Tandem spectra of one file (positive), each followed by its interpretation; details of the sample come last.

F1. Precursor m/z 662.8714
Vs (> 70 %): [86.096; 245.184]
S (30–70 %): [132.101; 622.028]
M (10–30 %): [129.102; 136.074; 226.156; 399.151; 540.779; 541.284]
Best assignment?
Fragments with one fitting formula: 86.096 C5H12N+. Elutes at 4.4 min.

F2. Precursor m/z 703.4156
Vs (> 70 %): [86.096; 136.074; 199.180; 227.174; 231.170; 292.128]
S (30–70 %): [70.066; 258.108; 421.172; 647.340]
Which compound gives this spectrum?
Fragments with one fitting formula: 86.096 C5H12N+, 70.066 C4H8N+. Elutes at 5.1 min.

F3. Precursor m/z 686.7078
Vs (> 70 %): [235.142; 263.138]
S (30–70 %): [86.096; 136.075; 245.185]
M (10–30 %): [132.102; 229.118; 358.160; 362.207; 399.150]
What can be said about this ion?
Fragments with one fitting formula: 132.102 C6H14NO2+, 86.096 C5H12N+. Elutes at 4.7 min.

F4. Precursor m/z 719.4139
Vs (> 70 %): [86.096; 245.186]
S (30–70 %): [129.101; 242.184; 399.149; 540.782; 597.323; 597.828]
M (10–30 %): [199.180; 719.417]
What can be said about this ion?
Fragments with one fitting formula: 86.096 C5H12N+. Elutes at 4.6 min.

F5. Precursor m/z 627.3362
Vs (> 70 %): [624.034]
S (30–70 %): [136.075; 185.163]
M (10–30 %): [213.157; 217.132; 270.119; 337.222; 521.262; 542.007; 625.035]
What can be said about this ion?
Unknown. Elutes at 4.2 min.

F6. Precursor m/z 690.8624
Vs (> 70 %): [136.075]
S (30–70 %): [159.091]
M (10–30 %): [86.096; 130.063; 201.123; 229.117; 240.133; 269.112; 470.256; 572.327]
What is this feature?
Fragments with one fitting formula: 159.091 C10H11N2+, 86.096 C5H12N+. Elutes at 4.2 min.

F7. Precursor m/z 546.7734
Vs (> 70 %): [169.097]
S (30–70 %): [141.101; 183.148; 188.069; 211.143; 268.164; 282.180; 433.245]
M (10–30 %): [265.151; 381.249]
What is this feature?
Unassigned. Elutes at 4.1 min.

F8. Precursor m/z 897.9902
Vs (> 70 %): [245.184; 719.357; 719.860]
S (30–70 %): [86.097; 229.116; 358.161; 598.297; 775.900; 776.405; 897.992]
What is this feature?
Fragments with one fitting formula: 86.097 C5H12N+. Elutes at 4.6 min.

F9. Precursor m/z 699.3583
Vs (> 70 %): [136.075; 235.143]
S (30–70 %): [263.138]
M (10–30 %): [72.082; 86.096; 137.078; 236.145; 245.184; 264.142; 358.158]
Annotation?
Fragments with one fitting formula: 86.096 C5H12N+, 72.082 C4H10N+. Elutes at 4.7 min.

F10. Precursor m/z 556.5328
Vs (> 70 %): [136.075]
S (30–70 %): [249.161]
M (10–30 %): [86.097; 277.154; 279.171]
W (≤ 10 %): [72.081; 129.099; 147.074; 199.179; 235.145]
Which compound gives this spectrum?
Fragments with one fitting formula: 86.097 C5H12N+, 72.081 C4H10N+. Elutes at 4.7 min.

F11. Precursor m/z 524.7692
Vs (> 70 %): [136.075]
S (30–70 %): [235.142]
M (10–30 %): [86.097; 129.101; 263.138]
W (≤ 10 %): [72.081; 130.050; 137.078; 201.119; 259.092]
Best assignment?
Fragments with one fitting formula: 130.050 C5H8NO3+, 86.097 C5H12N+, 72.081 C4H10N+. Elutes at 4.7 min.

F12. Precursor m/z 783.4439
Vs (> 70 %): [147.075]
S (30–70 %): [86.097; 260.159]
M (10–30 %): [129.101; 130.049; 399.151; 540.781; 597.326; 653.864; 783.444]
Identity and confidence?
Fragments with one fitting formula: 130.049 C5H8NO3+, 86.097 C5H12N+. Elutes at 4.5 min.

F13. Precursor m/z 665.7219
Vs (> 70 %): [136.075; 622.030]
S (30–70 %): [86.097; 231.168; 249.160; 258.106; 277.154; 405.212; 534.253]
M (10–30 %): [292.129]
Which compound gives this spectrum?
Fragments with one fitting formula: 86.097 C5H12N+. Elutes at 5.0 min.

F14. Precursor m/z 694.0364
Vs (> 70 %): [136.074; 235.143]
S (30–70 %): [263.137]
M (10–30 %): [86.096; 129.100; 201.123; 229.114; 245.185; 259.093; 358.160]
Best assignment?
Fragments with one fitting formula: 86.096 C5H12N+. Elutes at 4.7 min.

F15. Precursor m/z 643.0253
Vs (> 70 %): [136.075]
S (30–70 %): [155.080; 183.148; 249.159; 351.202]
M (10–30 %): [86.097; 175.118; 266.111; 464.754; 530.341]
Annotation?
Fragments with one fitting formula: 86.097 C5H12N+. Elutes at 4.3 min.

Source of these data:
Source given for the study: food fermentation metagenome
Instrument: maXis
Preparation in this study: Standard ethanol extraction; C18 reversed-phase UHPLC, Bruker maXis Impact QTOF, positive polarity LC-MS/MS.
Sample: food category: Infant_formula_NFS; extract: ethanol; method: C18 RP-UHPLC, positive polarity, maXis Impact
Project: GFOP - Food - Plate18 fermentedLQ
